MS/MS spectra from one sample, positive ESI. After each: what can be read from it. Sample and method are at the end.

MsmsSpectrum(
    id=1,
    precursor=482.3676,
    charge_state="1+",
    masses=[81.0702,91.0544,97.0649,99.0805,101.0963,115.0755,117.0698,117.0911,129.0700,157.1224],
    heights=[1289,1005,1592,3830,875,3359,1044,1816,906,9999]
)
Ion C24H52NO8+, likely [M+NH4]+ of C24H48O8; structure open. Eluted at 4.8 min.
Peaks:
- 157.1224: C9H17O2+
- 129.0700: C10H9+
- 117.0911: C6H13O2+
- 117.0698: C9H9+
- 115.0755: C6H11O2+
- 101.0963: C6H13O+
- 99.0805: C6H11O+
- 97.0649: C6H9O+
- 91.0544: C7H7+
- 81.0702: C6H9+

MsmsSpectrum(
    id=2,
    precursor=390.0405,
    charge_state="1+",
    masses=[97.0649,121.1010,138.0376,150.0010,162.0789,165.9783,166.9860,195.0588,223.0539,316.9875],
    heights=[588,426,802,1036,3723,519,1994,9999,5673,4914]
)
Ion C17H16N3O2S3+, likely [M+H]+ of C17H15N3O2S3; structure open. Eluted at 4.8 min.
Peaks:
- 316.9875: C14H9N2OS3+
- 223.0539: C10H11N2O2S+
- 195.0588: C9H11N2OS+
- 166.9860: C7H5NS2+•
- 165.9783: C7H4NS2+
- 162.0789: C9H10N2O+•
- 150.0010: C7H4NOS+
- 138.0376: C7H8NS+
- 97.0649: C6H9O+

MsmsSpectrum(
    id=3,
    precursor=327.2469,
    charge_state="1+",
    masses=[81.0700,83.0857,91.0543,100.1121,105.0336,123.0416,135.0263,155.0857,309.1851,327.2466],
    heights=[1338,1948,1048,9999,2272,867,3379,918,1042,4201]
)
By mass alone: 100.1121 C6H14N+, 91.0543 C7H7+, 83.0857 C6H11+, 81.0700 C6H9+. Candidate ion formulas, none certain: C18H35N2OS+ (score 0.25, explains 84%). Eluted at 4.5 min.

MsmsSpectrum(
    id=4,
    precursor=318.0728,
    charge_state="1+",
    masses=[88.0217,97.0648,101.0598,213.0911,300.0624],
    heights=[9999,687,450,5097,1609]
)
Best ion formula, uncertain: C15H16N3OS2+. Eluted at 4.4 min.
Peaks:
- 300.0624: C15H14N3S2+
- 213.0911: C12H11N3O+•
- 97.0648: C6H9O+
- 88.0217: C3H6NS+

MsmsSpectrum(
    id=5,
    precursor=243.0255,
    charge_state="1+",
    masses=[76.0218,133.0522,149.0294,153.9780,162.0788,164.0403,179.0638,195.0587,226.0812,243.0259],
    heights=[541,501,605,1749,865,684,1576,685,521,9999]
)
Ion C9H11N2O2S2+, likely [M+H]+ of C9H10N2O2S2; structure open. Eluted at 4.5 min.
Peaks:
- 243.0259: C9H11N2O2S2+ precursor
- 195.0587: C9H11N2OS+
- 179.0638: C9H11N2S+
- 164.0403: C8H8N2S+•
- 162.0788: C9H10N2O+•
- 153.9780: C6H4NS2+
- 149.0294: C8H7NS+•
- 133.0522: C8H7NO+•
- 76.0218: C2H6NS+

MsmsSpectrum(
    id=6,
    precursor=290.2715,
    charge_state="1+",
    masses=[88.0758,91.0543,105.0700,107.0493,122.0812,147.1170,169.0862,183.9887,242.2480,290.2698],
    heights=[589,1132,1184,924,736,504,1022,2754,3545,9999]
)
Best ion formula, uncertain: C16H36NO3+. This scan alone may not settle the call. Eluted at 4.4 min.
Peaks:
- 290.2698: C16H36NO3+ precursor
- 242.2480: C15H32NO+
- 147.1170: C11H15+
- 122.0812: C4H12NO3+
- 105.0700: C8H9+
- 91.0543: C7H7+
- 88.0758: C4H10NO+

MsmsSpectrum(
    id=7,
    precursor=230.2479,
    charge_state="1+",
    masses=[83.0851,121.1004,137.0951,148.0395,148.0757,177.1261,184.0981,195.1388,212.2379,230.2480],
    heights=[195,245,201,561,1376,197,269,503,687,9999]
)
Best ion formula, uncertain: C14H32NO+. Eluted at 4.4 min.

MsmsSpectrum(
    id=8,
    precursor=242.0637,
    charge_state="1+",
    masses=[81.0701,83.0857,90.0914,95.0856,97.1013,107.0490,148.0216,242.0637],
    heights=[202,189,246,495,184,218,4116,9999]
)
Ion C14H12NOS+, likely [M+H]+ of C14H11NOS; structure open. Eluted at 4.4 min.
Peaks:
- 242.0637: C14H12NOS+ precursor
- 148.0216: C8H6NS+
- 107.0490: C7H7O+
Structure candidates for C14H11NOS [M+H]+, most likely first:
- 5-(phenoxymethyl)-1,3-benzothiazole, c1ccc(OCc2ccc3scnc3c2)cc1 0.14
- 6-(phenoxymethyl)-1,3-benzothiazole, c1ccc(OCc2ccc3ncsc3c2)cc1 0.09
- 4-(1,3-benzothiazol-2-ylmethyl)phenol, Oc1ccc(Cc2nc3ccccc3s2)cc1 0.07
- 2-(phenoxymethyl)-1,3-benzothiazole, c1ccc(OCc2nc3ccccc3s2)cc1 0.05
- 3-(1,3-benzothiazol-2-ylmethyl)phenol, Oc1cccc(Cc2nc3ccccc3s2)c1 0.04
- not listed 0.61

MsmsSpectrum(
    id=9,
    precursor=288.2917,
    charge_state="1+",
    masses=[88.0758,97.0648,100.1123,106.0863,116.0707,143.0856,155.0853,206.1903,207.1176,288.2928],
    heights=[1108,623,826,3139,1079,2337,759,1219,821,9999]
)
By mass alone: 106.0863 C4H12NO2+, 100.1123 C6H14N+, 88.0758 C4H10NO+. Eluted at 4.5 min.

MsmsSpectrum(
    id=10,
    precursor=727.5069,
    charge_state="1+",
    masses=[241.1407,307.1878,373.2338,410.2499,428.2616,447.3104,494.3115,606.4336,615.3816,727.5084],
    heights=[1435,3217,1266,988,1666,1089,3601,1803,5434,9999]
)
Not annotated. Eluted at 4.6 min.

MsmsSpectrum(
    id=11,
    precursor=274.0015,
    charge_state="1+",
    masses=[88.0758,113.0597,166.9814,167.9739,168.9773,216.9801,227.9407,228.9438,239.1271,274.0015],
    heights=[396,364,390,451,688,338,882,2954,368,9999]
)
Mass differences fit C2H7N to 228.9438. Eluted at 4.5 min.

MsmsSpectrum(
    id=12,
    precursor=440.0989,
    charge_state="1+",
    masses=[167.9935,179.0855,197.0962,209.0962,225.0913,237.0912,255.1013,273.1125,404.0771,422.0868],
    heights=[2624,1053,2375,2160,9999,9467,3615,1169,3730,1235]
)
Ion C23H22NO4S2+, likely [M+H]+ of C23H21NO4S2; structure open. Eluted at 4.6 min.
Peaks:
- 422.0868: C23H20NO3S2+
- 404.0771: C23H18NO2S2+
- 273.1125: C16H17O4+
- 255.1013: C16H15O3+
- 237.0912: C16H13O2+
- 225.0913: C15H13O2+
- 209.0962: C15H13O+
- 197.0962: C14H13O+
- 179.0855: C14H11+
- 167.9935: C7H6NS2+

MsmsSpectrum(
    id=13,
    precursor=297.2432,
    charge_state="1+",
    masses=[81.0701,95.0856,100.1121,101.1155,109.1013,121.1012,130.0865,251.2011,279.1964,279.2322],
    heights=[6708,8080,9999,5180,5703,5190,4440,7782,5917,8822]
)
Ion formula C18H33O3+; adduct and structure open. Eluted at 4.9 min.
Peaks:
- 279.2322: C18H31O2+
- 251.2011: C16H27O2+
- 121.1012: C9H13+
- 109.1013: C8H13+
- 95.0856: C7H11+
- 81.0701: C6H9+

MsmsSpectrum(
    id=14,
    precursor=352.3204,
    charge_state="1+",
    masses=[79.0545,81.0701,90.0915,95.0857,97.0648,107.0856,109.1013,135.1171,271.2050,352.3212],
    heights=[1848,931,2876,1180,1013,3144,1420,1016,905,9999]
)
Best ion formula, uncertain: C22H42NO2+. Eluted at 4.8 min.
Peaks:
- 352.3212: C22H42NO2+ precursor
- 135.1171: C10H15+
- 109.1013: C8H13+
- 107.0856: C8H11+
- 97.0648: C6H9O+
- 95.0857: C7H11+
- 90.0915: C4H12NO+
- 81.0701: C6H9+
- 79.0545: C6H7+

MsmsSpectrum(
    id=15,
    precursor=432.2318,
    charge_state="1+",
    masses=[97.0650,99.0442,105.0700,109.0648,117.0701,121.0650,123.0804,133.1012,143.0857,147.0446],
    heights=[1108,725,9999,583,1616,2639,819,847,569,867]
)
By mass alone: 143.0857 C11H11+, 133.1012 C10H13+, 117.0701 C9H9+, 105.0700 C8H9+. Candidate ion formulas, none certain: C23H34N3O3S+ (score 0.15, explains 96%). Eluted at 4.4 min.

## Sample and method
Sample origin: Marinobacter
Mass spectrometer: Q Exactive
Preparation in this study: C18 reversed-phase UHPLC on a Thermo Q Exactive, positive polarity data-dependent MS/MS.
Treatment: iron 3 mM
Dataset: Bacterial inhibitory zone exp 20190118
